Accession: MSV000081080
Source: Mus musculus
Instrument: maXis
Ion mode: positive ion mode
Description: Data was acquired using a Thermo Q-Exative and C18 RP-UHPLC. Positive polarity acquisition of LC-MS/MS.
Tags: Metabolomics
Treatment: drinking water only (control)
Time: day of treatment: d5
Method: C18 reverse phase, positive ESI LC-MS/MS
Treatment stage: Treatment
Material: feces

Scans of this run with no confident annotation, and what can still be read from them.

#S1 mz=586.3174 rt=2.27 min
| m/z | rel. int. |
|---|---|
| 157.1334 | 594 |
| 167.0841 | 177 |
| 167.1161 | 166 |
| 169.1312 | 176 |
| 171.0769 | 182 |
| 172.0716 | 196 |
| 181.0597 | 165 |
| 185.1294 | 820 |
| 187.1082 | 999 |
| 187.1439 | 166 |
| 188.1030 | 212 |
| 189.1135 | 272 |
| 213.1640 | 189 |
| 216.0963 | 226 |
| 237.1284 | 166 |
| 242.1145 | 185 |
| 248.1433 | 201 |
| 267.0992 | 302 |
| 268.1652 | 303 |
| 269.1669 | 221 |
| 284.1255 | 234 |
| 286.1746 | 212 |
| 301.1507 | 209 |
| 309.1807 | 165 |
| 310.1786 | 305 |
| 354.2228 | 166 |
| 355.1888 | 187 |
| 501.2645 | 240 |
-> Likely formula C25H43N7O9 ([M+H]+, ion C25H44N7O9+). This scan alone may not settle the call.
Peaks:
- 157.1334 C8H17N2O+
- 167.0841 C13H11+
- 171.0769 C7H11N2O3+
- 172.0716 C6H10N3O3+
- 181.0597 C8H9N2O3+
- 185.1294 C9H17N2O2+
- 187.1082 C8H15N2O3+
- 187.1439 C9H19N2O2+
- 188.1030 C7H14N3O3+
- 213.1640 C16H21+
- 268.1652 C13H22N3O3+
- 269.1669 C17H21N2O+
- 501.2645 C21H37N6O8+

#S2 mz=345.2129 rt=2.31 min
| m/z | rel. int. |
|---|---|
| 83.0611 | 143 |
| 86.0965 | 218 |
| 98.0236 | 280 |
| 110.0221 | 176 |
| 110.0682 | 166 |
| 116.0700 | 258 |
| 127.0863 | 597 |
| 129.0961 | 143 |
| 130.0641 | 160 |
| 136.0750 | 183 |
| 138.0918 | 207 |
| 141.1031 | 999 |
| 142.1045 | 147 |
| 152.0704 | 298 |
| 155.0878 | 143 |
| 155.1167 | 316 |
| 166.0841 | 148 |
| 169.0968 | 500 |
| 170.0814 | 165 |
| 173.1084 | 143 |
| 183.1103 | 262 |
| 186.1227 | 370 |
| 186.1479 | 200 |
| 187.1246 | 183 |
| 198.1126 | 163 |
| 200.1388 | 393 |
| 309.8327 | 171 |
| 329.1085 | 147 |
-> Likely formula C15H28N4O5 ([M+H]+, ion C15H29N4O5+). This scan alone may not settle the call.
Chance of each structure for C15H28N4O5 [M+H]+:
- Asn-Val-Leu, CC(C)CC(NC(=O)C(NC(=O)C(N)CC(N)=O)C(C)C)C(=O)O 17%
- Asn-Val-Ile, CCC(C)C(NC(=O)C(NC(=O)C(N)CC(N)=O)C(C)C)C(=O)O 5%
- something else 78%
Peaks:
- 83.0611 C4H7N2+
- 86.0965 C5H12N+
- 98.0236 C4H4NO2+
- 116.0700 C5H10NO2+
- 127.0863 C6H11N2O+
- 130.0641 C9H8N+
- 136.0750 C8H10NO+
- 138.0918 C8H12NO+
- 141.1031 C7H13N2O+
- 152.0704 C8H10NO2+
- 155.1167 C8H15N2O+
- 169.0968 C8H13N2O2+
- 170.0814 C8H12NO3+
- 173.1084 C11H13N2+
- 183.1103 C4H15N4O4+
- 186.1227 C8H16N3O2+
- 186.1479 C10H20NO2+
- 198.1126 C10H16NO3+
- 200.1388 C9H18N3O2+

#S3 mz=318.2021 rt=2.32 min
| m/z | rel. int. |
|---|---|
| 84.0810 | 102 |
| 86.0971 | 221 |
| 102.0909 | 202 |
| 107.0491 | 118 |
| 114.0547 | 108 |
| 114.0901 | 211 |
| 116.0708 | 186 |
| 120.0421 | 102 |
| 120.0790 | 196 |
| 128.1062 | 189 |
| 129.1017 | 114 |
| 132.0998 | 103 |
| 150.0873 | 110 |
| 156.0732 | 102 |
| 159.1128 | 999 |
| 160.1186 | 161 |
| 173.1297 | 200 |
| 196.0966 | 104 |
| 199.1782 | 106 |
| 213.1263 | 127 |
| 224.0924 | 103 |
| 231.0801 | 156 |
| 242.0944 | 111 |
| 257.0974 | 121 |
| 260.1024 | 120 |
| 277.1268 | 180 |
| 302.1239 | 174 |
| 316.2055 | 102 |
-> Best ion formula, uncertain: C14H28N3O5+. This scan alone may not settle the call.
Chance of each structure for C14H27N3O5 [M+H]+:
- Ser-Val-Ile, CCC(C)C(NC(=O)C(NC(=O)C(N)CO)C(C)C)C(=O)O 11%
- Ser-Ile-Val, CCC(C)C(NC(=O)C(N)CO)C(=O)NC(C(=O)O)C(C)C 8%
- Ser-Leu-Val, CC(C)CC(NC(=O)C(N)CO)C(=O)NC(C(=O)O)C(C)C 6%
- Leu-Ser-Val, CC(C)CC(N)C(=O)NC(CO)C(=O)NC(C(=O)O)C(C)C 4%
- Ser-Val-Leu, CC(C)CC(NC(=O)C(NC(=O)C(N)CO)C(C)C)C(=O)O 3%
- something else 68%
Peaks:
- 84.0810 C5H10N+
- 86.0971 C5H12N+
- 102.0909 C5H12NO+
- 107.0491 C7H7O+
- 114.0547 C5H8NO2+
- 114.0901 C6H12NO+
- 116.0708 C5H10NO2+
- 120.0790 C8H10N+
- 128.1062 C7H14NO+
- 129.1017 C6H13N2O+
- 150.0873 C4H12N3O3+
- 159.1128 C7H15N2O2+
- 173.1297 C8H17N2O2+
- 199.1782 C11H23N2O+

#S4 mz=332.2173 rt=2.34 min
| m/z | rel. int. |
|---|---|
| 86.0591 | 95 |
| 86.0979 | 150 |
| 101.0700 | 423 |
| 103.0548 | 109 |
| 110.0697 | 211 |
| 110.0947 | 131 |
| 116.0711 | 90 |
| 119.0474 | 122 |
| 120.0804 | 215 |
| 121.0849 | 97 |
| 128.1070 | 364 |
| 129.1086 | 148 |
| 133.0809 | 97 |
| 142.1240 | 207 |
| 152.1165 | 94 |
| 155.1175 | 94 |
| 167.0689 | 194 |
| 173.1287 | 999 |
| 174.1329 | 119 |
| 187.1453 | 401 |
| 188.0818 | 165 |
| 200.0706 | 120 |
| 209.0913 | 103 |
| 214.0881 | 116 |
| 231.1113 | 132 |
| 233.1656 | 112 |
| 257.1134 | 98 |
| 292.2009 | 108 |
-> Likely formula C15H29N3O5 ([M+H]+, ion C15H30N3O5+). This scan alone may not settle the call.
Chance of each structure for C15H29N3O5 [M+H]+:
- Thr-Val-Ile, CCC(C)C(NC(=O)C(NC(=O)C(N)C(C)O)C(C)C)C(=O)O 15%
- Thr-Val-Leu, CC(C)CC(NC(=O)C(NC(=O)C(N)C(C)O)C(C)C)C(=O)O 14%
- something else 71%
Peaks:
- 86.0591 C4H8NO+
- 86.0979 C5H12N+
- 101.0700 C4H9N2O+
- 103.0548 C8H7+
- 110.0697 C5H8N3+
- 110.0947 C7H12N+
- 116.0711 C5H10NO2+
- 120.0804 C8H10N+
- 128.1070 C7H14NO+
- 142.1240 C8H16NO+
- 152.1165 C8H14N3+
- 155.1175 C8H15N2O+
- 167.0689 C9H11O3+
- 173.1287 C8H17N2O2+
- 187.1453 C9H19N2O2+
- 233.1656 C14H21N2O+

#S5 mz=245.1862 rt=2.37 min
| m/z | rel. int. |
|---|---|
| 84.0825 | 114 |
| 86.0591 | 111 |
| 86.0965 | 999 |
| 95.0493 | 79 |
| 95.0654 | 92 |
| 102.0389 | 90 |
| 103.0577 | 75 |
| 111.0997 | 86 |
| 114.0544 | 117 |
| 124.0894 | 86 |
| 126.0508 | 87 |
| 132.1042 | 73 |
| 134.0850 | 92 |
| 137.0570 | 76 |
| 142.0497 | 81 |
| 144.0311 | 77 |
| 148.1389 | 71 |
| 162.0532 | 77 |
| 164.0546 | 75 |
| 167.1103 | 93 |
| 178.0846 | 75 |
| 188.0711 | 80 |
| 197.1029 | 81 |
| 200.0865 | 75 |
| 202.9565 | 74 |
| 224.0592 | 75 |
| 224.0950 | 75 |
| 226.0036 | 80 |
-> Best ion formula, uncertain: C12H25N2O3+. Class: Carboxylic acids and derivatives.
Chance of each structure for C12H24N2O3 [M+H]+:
- Leucylleucine, CC(C)CC(N)C(=O)NC(CC(C)C)C(=O)O 11%
- H-Leu-Ile-OH, CCC(C)C(NC(=O)C(N)CC(C)C)C(=O)O 5%
- something else 84%
Peaks:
- 84.0825 C5H10N+
- 86.0591 C4H8NO+
- 86.0965 C5H12N+
- 95.0493 C6H7O+
- 114.0544 C5H8NO2+

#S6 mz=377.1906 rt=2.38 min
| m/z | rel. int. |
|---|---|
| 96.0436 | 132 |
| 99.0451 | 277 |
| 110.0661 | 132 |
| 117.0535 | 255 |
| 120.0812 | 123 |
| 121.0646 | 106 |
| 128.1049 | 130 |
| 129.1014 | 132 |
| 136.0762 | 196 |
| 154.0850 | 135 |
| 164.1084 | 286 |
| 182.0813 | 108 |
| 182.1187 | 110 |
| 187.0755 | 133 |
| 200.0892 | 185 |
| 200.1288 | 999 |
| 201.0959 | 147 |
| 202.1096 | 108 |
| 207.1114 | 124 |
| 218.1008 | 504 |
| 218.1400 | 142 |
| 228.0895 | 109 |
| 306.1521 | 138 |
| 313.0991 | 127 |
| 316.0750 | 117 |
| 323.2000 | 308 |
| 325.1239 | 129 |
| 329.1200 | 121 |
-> By mass alone: 117.0535 C5H9O3+. Formula: undetermined. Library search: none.

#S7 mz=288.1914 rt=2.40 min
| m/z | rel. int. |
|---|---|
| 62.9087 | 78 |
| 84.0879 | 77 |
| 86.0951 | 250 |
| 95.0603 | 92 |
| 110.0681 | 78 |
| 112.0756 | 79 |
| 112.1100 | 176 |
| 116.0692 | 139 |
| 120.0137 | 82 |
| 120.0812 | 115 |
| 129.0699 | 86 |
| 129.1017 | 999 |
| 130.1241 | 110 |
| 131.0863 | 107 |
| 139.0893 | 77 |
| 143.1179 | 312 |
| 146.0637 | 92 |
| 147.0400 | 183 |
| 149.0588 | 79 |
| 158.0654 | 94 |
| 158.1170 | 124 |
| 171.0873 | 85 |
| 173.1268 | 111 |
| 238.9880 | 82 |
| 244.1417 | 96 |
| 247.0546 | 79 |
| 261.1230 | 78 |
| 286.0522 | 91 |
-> Likely formula C13H25N3O4 ([M+H]+, ion C13H26N3O4+). This scan alone may not settle the call.
Chance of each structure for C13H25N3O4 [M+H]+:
- Gly-Val-Ile, CCC(C)C(NC(=O)C(NC(=O)CN)C(C)C)C(=O)O 12%
- Val-Gly-Ile, CCC(C)C(NC(=O)CNC(=O)C(N)C(C)C)C(=O)O 11%
- Gly-Ile-Val, CCC(C)C(NC(=O)CN)C(=O)NC(C(=O)O)C(C)C 7%
- Gly-Val-Leu, CC(C)CC(NC(=O)C(NC(=O)CN)C(C)C)C(=O)O 4%
- something else 66%
Peaks:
- 86.0951 C5H12N+
- 95.0603 C5H7N2+
- 112.0756 C6H10NO+
- 116.0692 C5H10NO2+
- 120.0812 C8H10N+
- 129.0699 C10H9+
- 129.1017 C6H13N2O+
- 130.1241 C7H16NO+
- 131.0863 C10H11+
- 143.1179 C7H15N2O+
- 147.0400 C4H7N2O4+
- 149.0588 C9H9O2+
- 158.1170 C8H16NO2+
- 173.1268 C8H17N2O2+

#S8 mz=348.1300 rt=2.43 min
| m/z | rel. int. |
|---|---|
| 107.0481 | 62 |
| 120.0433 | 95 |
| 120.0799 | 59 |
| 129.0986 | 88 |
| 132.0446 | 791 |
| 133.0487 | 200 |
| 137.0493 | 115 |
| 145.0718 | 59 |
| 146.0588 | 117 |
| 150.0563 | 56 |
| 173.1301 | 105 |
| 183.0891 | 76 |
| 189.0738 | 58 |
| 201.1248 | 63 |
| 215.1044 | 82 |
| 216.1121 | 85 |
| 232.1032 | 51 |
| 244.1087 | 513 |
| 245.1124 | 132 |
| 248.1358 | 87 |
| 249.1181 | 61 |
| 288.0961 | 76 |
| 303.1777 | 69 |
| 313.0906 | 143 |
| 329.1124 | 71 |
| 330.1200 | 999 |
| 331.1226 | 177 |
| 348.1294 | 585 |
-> Neutral losses: H2O to 330.1200, H2O + NH3 to 313.0906. Formula: undetermined. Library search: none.

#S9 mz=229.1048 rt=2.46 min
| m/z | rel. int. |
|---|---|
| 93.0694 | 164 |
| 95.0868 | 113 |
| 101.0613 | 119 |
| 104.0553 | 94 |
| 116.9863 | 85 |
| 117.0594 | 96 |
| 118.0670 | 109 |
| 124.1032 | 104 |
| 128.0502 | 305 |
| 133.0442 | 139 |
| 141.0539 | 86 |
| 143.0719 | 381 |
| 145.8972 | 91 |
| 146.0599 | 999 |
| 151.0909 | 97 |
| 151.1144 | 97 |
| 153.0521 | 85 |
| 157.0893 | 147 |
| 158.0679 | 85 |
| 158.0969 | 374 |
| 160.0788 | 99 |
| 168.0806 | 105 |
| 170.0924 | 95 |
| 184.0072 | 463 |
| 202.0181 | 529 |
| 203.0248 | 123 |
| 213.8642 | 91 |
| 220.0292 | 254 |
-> By mass alone: 101.0613 C5H9O2+. Formula: undetermined. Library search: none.

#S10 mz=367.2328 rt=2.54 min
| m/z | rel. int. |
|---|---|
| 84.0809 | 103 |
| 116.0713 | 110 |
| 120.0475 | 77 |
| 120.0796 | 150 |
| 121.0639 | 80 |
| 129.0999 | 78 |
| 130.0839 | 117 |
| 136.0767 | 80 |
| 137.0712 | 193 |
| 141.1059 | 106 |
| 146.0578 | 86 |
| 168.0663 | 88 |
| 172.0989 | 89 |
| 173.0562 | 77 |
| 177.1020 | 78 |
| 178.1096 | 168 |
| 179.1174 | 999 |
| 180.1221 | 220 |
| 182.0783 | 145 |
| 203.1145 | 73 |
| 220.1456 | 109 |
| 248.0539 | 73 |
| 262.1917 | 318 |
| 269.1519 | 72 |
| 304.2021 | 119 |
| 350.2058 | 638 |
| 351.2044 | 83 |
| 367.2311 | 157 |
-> Best ion formula, uncertain: C18H31N4O4+. This scan alone may not settle the call.
Peaks:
- 84.0809 C5H10N+
- 116.0713 C5H10NO2+
- 120.0796 C8H10N+
- 121.0639 C8H9O+
- 136.0767 C8H10NO+
- 137.0712 C7H9N2O+
- 168.0663 C8H10NO3+
- 173.0562 C6H9N2O4+
- 177.1020 C10H13N2O+
- 179.1174 C10H15N2O+
- 203.1145 C7H15N4O3+
- 262.1917 C15H24N3O+
- 304.2021 C17H26N3O2+
- 350.2058 C18H28N3O4+
- 351.2044 C17H27N4O4+
- 367.2311 precursor

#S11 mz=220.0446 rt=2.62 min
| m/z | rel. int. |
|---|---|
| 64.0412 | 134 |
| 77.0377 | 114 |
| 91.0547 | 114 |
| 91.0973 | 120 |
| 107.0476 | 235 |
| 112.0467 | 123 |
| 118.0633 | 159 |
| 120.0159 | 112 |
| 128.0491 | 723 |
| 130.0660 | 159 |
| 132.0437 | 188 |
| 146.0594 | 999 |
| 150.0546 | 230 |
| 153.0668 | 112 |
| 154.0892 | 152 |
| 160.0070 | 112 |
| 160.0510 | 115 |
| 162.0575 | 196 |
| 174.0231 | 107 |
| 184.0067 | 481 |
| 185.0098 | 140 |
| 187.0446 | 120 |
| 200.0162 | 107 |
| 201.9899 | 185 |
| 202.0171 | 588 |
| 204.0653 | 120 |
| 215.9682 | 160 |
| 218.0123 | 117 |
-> Best ion formula, uncertain: C11H10NO2S+. This scan alone may not settle the call.

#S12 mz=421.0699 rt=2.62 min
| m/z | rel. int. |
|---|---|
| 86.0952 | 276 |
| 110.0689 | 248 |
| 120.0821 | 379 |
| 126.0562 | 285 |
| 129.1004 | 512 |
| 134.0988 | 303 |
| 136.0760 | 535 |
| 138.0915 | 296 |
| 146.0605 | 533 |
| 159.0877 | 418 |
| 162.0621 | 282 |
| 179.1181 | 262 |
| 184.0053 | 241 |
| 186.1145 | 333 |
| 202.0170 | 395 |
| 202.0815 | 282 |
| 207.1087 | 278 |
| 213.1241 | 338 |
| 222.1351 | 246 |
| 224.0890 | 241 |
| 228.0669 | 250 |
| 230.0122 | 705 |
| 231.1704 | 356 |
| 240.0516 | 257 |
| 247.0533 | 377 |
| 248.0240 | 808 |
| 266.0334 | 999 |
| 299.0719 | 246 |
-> By mass alone: 86.0952 C5H12N+. Commonly read as 86.0952 (leucine or isoleucine immonium), though other structures fit. Ranked ion formulas (unconfirmed): C18H17N2O8S+ (95% of fragment height). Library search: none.

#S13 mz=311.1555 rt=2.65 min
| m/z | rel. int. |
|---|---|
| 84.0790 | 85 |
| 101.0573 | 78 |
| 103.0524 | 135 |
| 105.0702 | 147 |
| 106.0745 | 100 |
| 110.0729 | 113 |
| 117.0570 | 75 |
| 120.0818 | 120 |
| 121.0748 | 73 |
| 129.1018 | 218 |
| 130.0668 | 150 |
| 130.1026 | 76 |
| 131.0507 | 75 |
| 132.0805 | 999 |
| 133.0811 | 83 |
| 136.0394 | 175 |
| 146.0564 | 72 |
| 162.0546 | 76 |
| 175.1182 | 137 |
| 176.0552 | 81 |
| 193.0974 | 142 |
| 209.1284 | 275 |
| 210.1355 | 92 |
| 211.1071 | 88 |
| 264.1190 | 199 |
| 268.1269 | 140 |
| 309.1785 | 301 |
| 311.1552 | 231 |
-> By mass alone: 84.0790 C5H10N+. Formula: undetermined. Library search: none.

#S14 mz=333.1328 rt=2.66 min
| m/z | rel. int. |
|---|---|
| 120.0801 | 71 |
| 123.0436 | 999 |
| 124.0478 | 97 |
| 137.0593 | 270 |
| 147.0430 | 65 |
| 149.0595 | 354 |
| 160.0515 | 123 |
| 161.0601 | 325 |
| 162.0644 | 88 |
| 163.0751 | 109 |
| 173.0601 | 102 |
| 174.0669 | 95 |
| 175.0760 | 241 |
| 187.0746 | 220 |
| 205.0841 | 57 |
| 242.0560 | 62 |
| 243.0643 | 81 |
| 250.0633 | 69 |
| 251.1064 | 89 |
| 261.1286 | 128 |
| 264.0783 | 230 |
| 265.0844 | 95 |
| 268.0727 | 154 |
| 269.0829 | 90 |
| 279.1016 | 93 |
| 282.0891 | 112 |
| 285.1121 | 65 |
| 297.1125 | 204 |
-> Best ion formula, uncertain: C18H21O6+.
Peaks:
- 123.0436 C7H7O2+
- 137.0593 C8H9O2+
- 147.0430 C9H7O2+
- 149.0595 C9H9O2+
- 161.0601 C10H9O2+
- 163.0751 C10H11O2+
- 173.0601 C11H9O2+
- 175.0760 C11H11O2+
- 187.0746 C12H11O2+
- 205.0841 C12H13O3+
- 243.0643 C14H11O4+
- 251.1064 C17H15O2+
- 269.0829 C16H13O4+
- 279.1016 C18H15O3+
- 285.1121 C17H17O4+
- 297.1125 C18H17O4+

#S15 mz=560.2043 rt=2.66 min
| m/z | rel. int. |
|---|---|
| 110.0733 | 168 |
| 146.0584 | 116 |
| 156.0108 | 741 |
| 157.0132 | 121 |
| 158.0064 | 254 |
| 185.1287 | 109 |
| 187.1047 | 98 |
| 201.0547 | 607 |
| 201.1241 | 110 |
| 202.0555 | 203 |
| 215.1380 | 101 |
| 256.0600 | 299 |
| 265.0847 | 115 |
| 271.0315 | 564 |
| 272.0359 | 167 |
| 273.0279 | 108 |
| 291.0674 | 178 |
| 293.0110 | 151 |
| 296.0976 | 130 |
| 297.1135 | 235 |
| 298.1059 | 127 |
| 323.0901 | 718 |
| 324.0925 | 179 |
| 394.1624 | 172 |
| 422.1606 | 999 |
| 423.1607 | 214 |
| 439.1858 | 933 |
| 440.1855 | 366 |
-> Ranked ion formulas (unconfirmed): C28H35NO9P+ (100% of fragment height). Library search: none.

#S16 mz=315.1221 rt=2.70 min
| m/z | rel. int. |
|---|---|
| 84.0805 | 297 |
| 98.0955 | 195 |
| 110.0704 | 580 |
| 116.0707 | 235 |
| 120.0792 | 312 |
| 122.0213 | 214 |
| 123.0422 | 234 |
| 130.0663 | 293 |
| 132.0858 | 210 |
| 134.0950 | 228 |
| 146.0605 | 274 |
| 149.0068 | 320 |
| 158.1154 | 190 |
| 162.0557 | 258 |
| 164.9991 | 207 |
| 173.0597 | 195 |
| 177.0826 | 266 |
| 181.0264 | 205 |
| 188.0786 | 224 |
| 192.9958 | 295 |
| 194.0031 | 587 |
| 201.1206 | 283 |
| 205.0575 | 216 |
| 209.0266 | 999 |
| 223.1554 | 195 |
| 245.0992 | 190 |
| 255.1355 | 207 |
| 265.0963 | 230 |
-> By mass alone: 116.0707 C5H10NO2+, 98.0955 C6H12N+, 84.0805 C5H10N+. Commonly read as 84.0805 (lysine or pipecolate immonium), though other structures fit. Formula: undetermined. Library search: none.

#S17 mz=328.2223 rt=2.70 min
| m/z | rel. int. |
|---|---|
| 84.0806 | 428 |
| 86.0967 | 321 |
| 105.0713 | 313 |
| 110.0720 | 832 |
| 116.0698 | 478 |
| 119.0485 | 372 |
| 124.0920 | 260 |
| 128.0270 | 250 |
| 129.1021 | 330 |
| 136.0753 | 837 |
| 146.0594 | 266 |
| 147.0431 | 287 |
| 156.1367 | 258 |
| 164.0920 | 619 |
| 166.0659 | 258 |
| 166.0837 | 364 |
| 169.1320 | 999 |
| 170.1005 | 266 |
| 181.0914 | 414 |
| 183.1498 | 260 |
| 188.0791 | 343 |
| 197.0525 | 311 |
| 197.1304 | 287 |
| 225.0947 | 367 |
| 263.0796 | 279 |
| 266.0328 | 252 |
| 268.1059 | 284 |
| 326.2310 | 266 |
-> Likely formula C16H29N3O4 ([M+H]+, ion C16H30N3O4+). This scan alone may not settle the call.
Chance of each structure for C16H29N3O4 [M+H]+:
- Ile-Pro-Val, CCC(C)C(N)C(=O)N1CCCC1C(=O)NC(C(=O)O)C(C)C 32%
- Leu-Pro-Val, CC(C)CC(N)C(=O)N1CCCC1C(=O)NC(C(=O)O)C(C)C 3%
- something else 65%
Peaks:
- 84.0806 C5H10N+
- 86.0967 C5H12N+
- 105.0713 C8H9+
- 110.0720 C5H8N3+
- 116.0698 C5H10NO2+
- 119.0485 C8H7O+
- 129.1021 C6H13N2O+
- 136.0753 C8H10NO+
- 146.0594 C9H8NO+
- 147.0431 C9H7O2+
- 156.1367 C9H18NO+
- 164.0920 C6H14NO4+
- 166.0659 C12H8N+
- 166.0837 C4H12N3O4+
- 169.1320 C9H17N2O+
- 183.1498 C10H19N2O+

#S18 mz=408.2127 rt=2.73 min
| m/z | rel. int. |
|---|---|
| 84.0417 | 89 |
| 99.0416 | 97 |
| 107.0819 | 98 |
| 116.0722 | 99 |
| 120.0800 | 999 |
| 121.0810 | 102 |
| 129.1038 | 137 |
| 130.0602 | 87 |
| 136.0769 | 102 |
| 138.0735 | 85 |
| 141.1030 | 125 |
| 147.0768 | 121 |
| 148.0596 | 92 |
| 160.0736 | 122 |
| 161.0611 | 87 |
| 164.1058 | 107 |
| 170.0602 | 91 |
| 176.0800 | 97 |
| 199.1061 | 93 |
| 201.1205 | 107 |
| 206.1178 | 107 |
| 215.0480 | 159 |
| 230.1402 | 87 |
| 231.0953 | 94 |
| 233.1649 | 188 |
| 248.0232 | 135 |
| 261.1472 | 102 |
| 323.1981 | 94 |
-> Likely formula C20H29N3O6 ([M+H]+, ion C20H30N3O6+). This scan alone may not settle the call.
Chance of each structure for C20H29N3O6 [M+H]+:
- Phe-Ile-Glu, CCC(C)C(NC(=O)C(N)Cc1ccccc1)C(=O)NC(CCC(=O)O)C(=O)O 15%
- Phe-Glu-Ile, CCC(C)C(NC(=O)C(CCC(=O)O)NC(=O)C(N)Cc1ccccc1)C(=O)O 7%
- Phe-Leu-Glu, CC(C)CC(NC(=O)C(N)Cc1ccccc1)C(=O)NC(CCC(=O)O)C(=O)O 7%
- Ile-Phe-Glu, CCC(C)C(N)C(=O)NC(Cc1ccccc1)C(=O)NC(CCC(=O)O)C(=O)O 3%
- something else 68%
Peaks:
- 107.0819 C3H11N2O2+
- 116.0722 C5H10NO2+
- 120.0800 C8H10N+
- 129.1038 C6H13N2O+
- 130.0602 C4H8N3O2+
- 136.0769 C8H10NO+
- 141.1030 C7H13N2O+
- 147.0768 C5H11N2O3+
- 148.0596 C5H10NO4+
- 161.0611 C10H9O2+
- 164.1058 C10H14NO+
- 170.0602 C11H8NO+
- 176.0800 C9H10N3O+
- 199.1061 C9H15N2O3+
- 206.1178 C12H16NO2+
- 230.1402 C11H20NO4+
- 231.0953 C9H15N2O5+
- 233.1649 C14H21N2O+
- 323.1981 C17H27N2O4+

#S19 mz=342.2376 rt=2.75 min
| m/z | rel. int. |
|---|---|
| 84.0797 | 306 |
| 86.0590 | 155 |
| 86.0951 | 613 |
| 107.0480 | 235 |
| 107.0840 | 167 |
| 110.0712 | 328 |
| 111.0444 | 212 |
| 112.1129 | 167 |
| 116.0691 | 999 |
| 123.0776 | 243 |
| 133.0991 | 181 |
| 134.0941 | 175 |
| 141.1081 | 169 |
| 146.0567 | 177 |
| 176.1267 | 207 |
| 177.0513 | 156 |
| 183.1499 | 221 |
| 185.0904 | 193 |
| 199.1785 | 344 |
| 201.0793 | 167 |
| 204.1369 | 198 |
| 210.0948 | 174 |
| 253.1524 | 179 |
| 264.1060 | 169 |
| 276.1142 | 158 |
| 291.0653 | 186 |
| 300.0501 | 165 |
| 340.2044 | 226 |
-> Likely formula C17H31N3O4 ([M+H]+, ion C17H32N3O4+). This scan alone may not settle the call.
Chance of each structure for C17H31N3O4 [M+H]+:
- Ile-Leu-Pro, CCC(C)C(N)C(=O)NC(CC(C)C)C(=O)N1CCCC1C(=O)O 13%
- Leu-Ile-Pro, CCC(C)C(NC(=O)C(N)CC(C)C)C(=O)N1CCCC1C(=O)O 12%
- Ile-Ile-Pro, CCC(C)C(N)C(=O)NC(C(=O)N1CCCC1C(=O)O)C(C)CC 12%
- Leu-Leu-Pro, CC(C)CC(N)C(=O)NC(CC(C)C)C(=O)N1CCCC1C(=O)O 11%
- something else 52%
Peaks:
- 84.0797 C5H10N+
- 86.0590 C4H8NO+
- 86.0951 C5H12N+
- 107.0480 C7H7O+
- 107.0840 C8H11+
- 110.0712 C5H8N3+
- 111.0444 C6H7O2+
- 112.1129 C7H14N+
- 116.0691 C5H10NO2+
- 123.0776 C3H11N2O3+
- 133.0991 C10H13+
- 146.0567 C4H8N3O3+
- 176.1267 C8H18NO3+
- 183.1499 C10H19N2O+
- 185.0904 C8H13N2O3+
- 199.1785 C11H23N2O+
- 253.1524 C13H21N2O3+
